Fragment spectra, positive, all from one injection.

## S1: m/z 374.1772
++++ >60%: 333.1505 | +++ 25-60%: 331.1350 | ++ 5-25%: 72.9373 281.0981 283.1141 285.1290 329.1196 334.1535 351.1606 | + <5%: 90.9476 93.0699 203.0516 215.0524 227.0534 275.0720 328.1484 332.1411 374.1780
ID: Likely iron adduct ion: FeC17H35N2OCl+. (p = 0.57). tR 6.3 min.

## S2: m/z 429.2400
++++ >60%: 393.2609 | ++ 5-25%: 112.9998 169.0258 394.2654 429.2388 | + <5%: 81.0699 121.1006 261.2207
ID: Ion formula probably C24H38KO4+. This ion alone may not settle the call. Much of the strong signal is not assigned to this ion. tR 6.2 min.

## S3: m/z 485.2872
++++ >60%: 313.2729 [C19H37O3+ (loss of C3H9O6P)] | ++ 5-25%: 57.0703 [C4H9+] 67.0544 [C5H7+] 69.0701 [C5H9+] 71.0858 [C5H11+] 81.0699 [C6H9+] 83.0855 [C6H11+] 85.1012 [C6H13+] 95.0855 [C7H11+] 97.1010 [C7H13+] 98.9840 [H4O4P+] 109.1010 [C8H13+] 146.9816 155.0101 [C3H8O5P+] 314.2762 449.2648 [C22H42O7P+ (loss of 2 H2O)] | + <5%: 57.0339 173.0205
ID: A weak lead: LPG 16:0, C22H45O9P, [M+H]+. (p = 0.68). tR 6.4 min.

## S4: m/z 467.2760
++++ >60%: 313.2730 [C19H37O3+ (loss of C3H7O5P)] | +++ 25-60%: 155.0103 [C3H8O5P+] | ++ 5-25%: 57.0339 [C3H5O+] 57.0703 [C4H9+] 67.0545 [C5H7+] 69.0701 [C5H9+] 71.0858 [C5H11+] 81.0700 [C6H9+] 83.0856 [C6H11+] 85.1012 [C6H13+] 95.0854 [C7H11+] 97.1011 [C7H13+] 98.9841 [H4O4P+] 109.1011 [C8H13+] 136.9997 [C3H6O4P+] 314.2765 449.2660 [C22H42O7P+ (loss of H2O)] | + <5%: 239.2367 [C16H31O+]
ID: Ion formula probably C22H44O8P+. Likely class: Glycerophospholipids. (p = 0.68). tR 6.4 min.

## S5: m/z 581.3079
++++ >60%: 155.0103 [C3H8O5P+] | +++ 25-60%: 98.9841 [H4O4P+] 339.2892 [C21H39O3+] | ++ 5-25%: 55.0547 [C4H7+] 67.0545 [C5H7+] 69.0701 [C5H9+] 81.0700 [C6H9+] 83.0856 [C6H11+] 93.0699 [C7H9+] 95.0855 [C7H11+] 97.1012 [C7H13+] 109.1012 [C8H13+] 121.1011 [C9H13+] 135.1168 [C10H15+] 247.2415 [C18H31+] 265.2520 [C18H33O+] 317.0630 [C9H18O10P+] 340.2926
ID: A weak lead: LPI 18:1, C27H51O12P, [M+H-H2O]+. (p = 0.54). tR 6.2 min.

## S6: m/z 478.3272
++++ >60%: 86.0965 [C5H12N+] 478.3288 [C24H49NO6P+ (precursor)] | +++ 25-60%: 124.9998 [C2H6O4P+] 163.0154 [C5H8O4P+] | ++ 5-25%: 57.0703 [C4H9+] 71.0732 71.0858 [C5H11+] 81.0700 [C6H9+] 95.0853 [C7H11+] 181.0255 [C5H10O5P+] 184.0735 [C5H15NO4P+] 419.2542 [C21H40O6P+ (loss of C3H9N)] | + <5%: 83.0857 85.1011 [C6H13+] 109.1012 283.2603
ID: Probably LPC 16:0, C24H50NO7P, as [M+H-H2O]+. (p = 0.82). tR 6.3 min.

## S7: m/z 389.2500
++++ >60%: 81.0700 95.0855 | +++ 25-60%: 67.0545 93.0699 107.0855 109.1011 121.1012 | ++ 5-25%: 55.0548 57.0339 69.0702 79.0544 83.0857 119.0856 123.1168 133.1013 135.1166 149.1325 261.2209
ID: Formula candidates: C18H38NaO7+ (score 0.13, explains 93%); C24H37O2S+ (score 0.13, explains 100%). Low-mass fragments fit 149.1325 C11H17+, 135.1166 C10H15+, 133.1013 C10H13+, 123.1168 C9H15+, 121.1012 C9H13+, 119.0856 C9H11+, 109.1011 C8H13+, 107.0855 C8H11+, 95.0855 C7H11+, 93.0699 C7H9+, 83.0857 C6H11+, 81.0700 C6H9+, 79.0544 C6H7+, 69.0702 C5H9+, 67.0545 C5H7+, 57.0339 C3H5O+, 55.0548 C4H7+. tR 6.2 min.

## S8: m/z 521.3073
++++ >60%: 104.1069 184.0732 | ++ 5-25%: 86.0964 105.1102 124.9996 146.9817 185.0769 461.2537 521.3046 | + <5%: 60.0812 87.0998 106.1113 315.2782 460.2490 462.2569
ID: Low-mass fragments fit 104.1069 C5H14NO+, 86.0964 C5H12N+. tR 6.3 min.

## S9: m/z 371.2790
++++ >60%: 71.0858 [C5H11+] 99.0804 [C6H11O+] 279.2312 [C18H31O2+ (loss of C3H8O3)] | +++ 25-60%: 81.0700 [C6H9+] 95.0854 [C7H11+] 147.1167 [C11H15+] 163.1481 [C12H19+] 165.1273 [C11H17O+] 261.2210 [C18H29O+ (loss of C3H10O4)] 353.2684 [C21H37O4+ (loss of H2O)] | ++ 5-25%: 67.0546 [C5H7+] 83.0855 [C6H11+] 93.0697 [C7H9+] 107.0855 [C8H11+] 109.1010 [C8H13+] 121.1012 [C9H13+] 135.1167 [C10H15+] 243.2104 [C18H27+ (loss of C3H12O5)]
ID: Probably MG 18:2;O, C21H38O5, as [M+H]+. (p = 0.71). tR 6.4 min.

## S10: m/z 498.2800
++++ >60%: 184.0732 [C5H15NO4P+] | +++ 25-60%: 185.0768 | ++ 5-25%: 86.0965 [C5H12N+] 124.9997 [C2H6O4P+] 186.0777 | + <5%: 60.0812 87.0997 88.0394 104.1068 313.2728 [C19H37O3+ (loss of C3H8NO6P)]
ID: A weak lead: LPS 16:0, C22H44NO9P, [M+H]+. (p = 0.65). tR 6.1 min.

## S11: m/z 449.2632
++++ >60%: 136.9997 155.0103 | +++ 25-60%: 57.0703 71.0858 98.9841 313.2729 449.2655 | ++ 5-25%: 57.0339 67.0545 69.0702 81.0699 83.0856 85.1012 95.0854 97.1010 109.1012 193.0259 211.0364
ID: Formula candidates: C20H43NaO7P+ (score 0.10, explains 97%). Low-mass fragments fit 109.1012 C8H13+, 97.1010 C7H13+, 95.0854 C7H11+, 85.1012 C6H13+, 83.0856 C6H11+, 81.0699 C6H9+, 71.0858 C5H11+, 69.0702 C5H9+, 67.0545 C5H7+, 57.0703 C4H9+, 57.0339 C3H5O+. tR 6.4 min.

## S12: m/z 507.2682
++++ >60%: 195.0027 [C3H9NaO6P+] | +++ 25-60%: 176.9922 [C3H7NaO5P+] 195.0992 [C9H16NaO3+] 313.2730 [C19H37O3+ (loss of C3H8NaO6P)] 335.2185 507.2681 [C22H45NaO9P+ (precursor)] | ++ 5-25%: 57.0703 [C4H9+] 71.0857 [C5H11+] 81.0700 [C6H9+] 83.0855 [C6H11+] 85.1011 [C6H13+] 95.0854 [C7H11+] 109.1010 [C8H13+] 269.0395 314.2758 353.2649 [C19H38NaO4+ (loss of C3H7O5P)] 415.2219 [C19H37NaO6P+ (loss of C3H8O3)] 489.2588 [C22H43NaO8P+ (loss of H2O)]
ID: Probably LPG 16:0, C22H45O9P, as [M+Na]+. (p = 0.86). tR 6.4 min.

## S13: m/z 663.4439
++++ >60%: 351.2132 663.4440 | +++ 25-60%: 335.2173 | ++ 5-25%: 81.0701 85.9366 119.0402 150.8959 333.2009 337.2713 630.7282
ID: Low-mass fragments fit 81.0701 C6H9+. tR 6.2 min.

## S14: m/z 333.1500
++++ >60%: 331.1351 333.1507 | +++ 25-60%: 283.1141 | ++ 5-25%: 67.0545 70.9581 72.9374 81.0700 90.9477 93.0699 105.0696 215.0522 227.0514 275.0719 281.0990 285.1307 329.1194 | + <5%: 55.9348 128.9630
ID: Low-mass fragments fit 105.0696 C8H9+, 93.0699 C7H9+, 81.0700 C6H9+, 67.0545 C5H7+. tR 6.3 min.

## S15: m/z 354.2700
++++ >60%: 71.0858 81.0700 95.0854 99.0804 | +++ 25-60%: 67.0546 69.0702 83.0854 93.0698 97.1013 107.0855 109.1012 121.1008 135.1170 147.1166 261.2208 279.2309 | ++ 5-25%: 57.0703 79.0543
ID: Ion formula probably C21H37O4+. The selected precursor is its M+1 isotope peak. (p = 0.52). tR 6.3 min.

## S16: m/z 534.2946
++++ >60%: 104.1069 [C5H14NO+] | ++ 5-25%: 86.0965 [C5H12N+] 475.2210 [C21H41KO7P+ (loss of C3H9N)] | + <5%: 105.1102 534.2977 [C24H50KNO7P+ (precursor)]
ID: Probably LPC 16:0, C24H50NO7P, as [M+K]+. (p = 0.83). tR 6.3 min.

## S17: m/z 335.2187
++++ >60%: 67.0545 [C5H7+] 81.0700 [C6H9+] 95.0855 [C7H11+] | +++ 25-60%: 69.0701 [C5H9+] 83.0856 [C6H11+] 109.1012 [C8H13+] | ++ 5-25%: 55.0547 [C4H7+] 57.0340 [C3H5O+] 57.0703 [C4H9+] 79.0544 [C6H7+] 91.0541 [C7H7+] 93.0699 [C7H9+] 97.1011 [C7H13+] 107.0855 [C8H11+] 119.0856 [C9H11+] 121.1012 [C9H13+] 123.1166 [C9H15+] 133.1011 [C10H13+]
ID: Ion C18H32NaO4+, likely [M+Na]+ of C18H32O4; structure open. (p = 0.74). tR 6.3 min.

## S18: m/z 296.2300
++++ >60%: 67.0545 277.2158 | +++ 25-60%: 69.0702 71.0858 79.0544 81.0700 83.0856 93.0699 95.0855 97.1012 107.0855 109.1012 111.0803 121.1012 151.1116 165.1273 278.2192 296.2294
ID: The ion is C18H31O3+. The selected precursor is its M+1 isotope peak. (p = 0.96). tR 6.2 min.

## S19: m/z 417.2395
++++ >60%: 155.0103 [C3H8O5P+] | +++ 25-60%: 81.0700 [C6H9+] 95.0854 [C7H11+] 98.9841 [H4O4P+] 109.1011 [C8H13+] 263.2366 [C18H31O+ (loss of C3H7O5P)] | ++ 5-25%: 67.0545 [C5H7+] 93.0698 [C7H9+] 107.0854 [C8H11+] 121.1010 [C9H13+] 123.1167 [C9H15+] 133.1010 [C10H13+] 135.1167 [C10H15+] 137.1324 [C10H17+] 147.1166 [C11H15+] 149.1324 [C11H17+] 151.1480 [C11H19+] 245.2261 [C18H29+ (loss of C3H9O6P)]
ID: Ion formula probably C21H38O6P+. (p = 0.64). tR 6.4 min.
Candidates for C21H37O6P [M+H]+, with the chance of each: CPA(18:2(9Z,12Z)/0:0), CCCCCC=CCC=CCCCCCCCC(=O)OCC1COP(=O)(O)O1 (0.43) | none of these (0.57)

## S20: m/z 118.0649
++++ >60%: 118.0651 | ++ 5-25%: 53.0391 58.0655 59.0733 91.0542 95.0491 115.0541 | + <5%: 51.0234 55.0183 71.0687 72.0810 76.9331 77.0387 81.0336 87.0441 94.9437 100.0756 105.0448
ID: The ion is C8H8N+. tR 6.4 min.

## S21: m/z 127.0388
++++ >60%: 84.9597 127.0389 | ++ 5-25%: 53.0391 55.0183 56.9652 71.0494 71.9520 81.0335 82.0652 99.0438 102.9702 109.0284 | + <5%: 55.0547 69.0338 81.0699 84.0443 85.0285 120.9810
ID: Ion formula probably C6H7O3+. tR 6.2 min.

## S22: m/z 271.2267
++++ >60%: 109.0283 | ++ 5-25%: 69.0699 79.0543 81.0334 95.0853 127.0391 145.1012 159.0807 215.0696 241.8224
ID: Ion formula probably C16H31O3+. This scan alone may not settle the call. tR 6.4 min.

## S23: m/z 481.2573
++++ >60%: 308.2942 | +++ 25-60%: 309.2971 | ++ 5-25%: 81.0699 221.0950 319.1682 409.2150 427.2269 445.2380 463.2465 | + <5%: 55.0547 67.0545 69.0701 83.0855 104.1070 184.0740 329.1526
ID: Ion formula probably C29H37O6+. This scan alone may not settle the call. Much of the strong signal is not assigned to this ion. tR 6.2 min.

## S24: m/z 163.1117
++++ >60%: 163.1117 [C11H15O+ (precursor)] | +++ 25-60%: 107.0854 [C8H11+ (loss of C3H4O)] 113.9637 | ++ 5-25%: 67.0546 [C5H7+ (loss of C6H8O)] 72.9374 79.0543 [C6H7+ (loss of C5H8O)] 81.0700 [C6H9+ (loss of C5H6O)] 85.0283 93.0699 [C7H9+ (loss of C4H6O)] 95.0854 [C7H11+ (loss of C4H4O)] 100.0243 107.0489 [C7H7O+ (loss of C4H8)] 121.0648 [C8H9O+ (loss of C3H6)] 121.1012 [C9H13+ (loss of C2H2O)] 131.9743 135.1172 [C10H15+ (loss of CO)] 140.9720 145.1010 [C11H13+ (loss of H2O)]
ID: The ion is C11H15O+. (p = 1.00). tR 6.1 min.

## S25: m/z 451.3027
++++ >60%: 451.3032 [C24H44NaO6+ (precursor)] | +++ 25-60%: 335.2188 [C18H32NaO4+ (loss of C6H12O2)] | ++ 5-25%: 67.0545 [C5H7+] 81.0700 [C6H9+] 95.0855 [C7H11+] 109.1012 [C8H13+] | + <5%: 71.0858 [C5H11+] 83.0857 [C6H11+] 93.0698 [C7H9+] 97.1010 [C7H13+] 107.0854 [C8H11+] 119.0860 [C9H11+] 125.0960 [C8H13O+] 133.1017 [C10H13+] 275.2000 317.2089 [C18H30NaO3+ (loss of C6H14O3)] 432.3198 433.2897
ID: Ion formula probably C24H44NaO6+. (p = 0.50). tR 6.2 min.

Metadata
Source given for the study: C57BL/6N
Instrument: Q Exactive
Preparation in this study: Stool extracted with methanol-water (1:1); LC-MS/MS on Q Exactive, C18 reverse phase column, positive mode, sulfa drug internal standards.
Sample metadata: latitude and longitude as deposited: 42.06 N, 87.67 W; extract: methanol-water (1:1); method: C18 reverse phase, positive mode, Q Exactive; material: control food; time: necropsy
Dataset: ONR Primary - Stool
MassIVE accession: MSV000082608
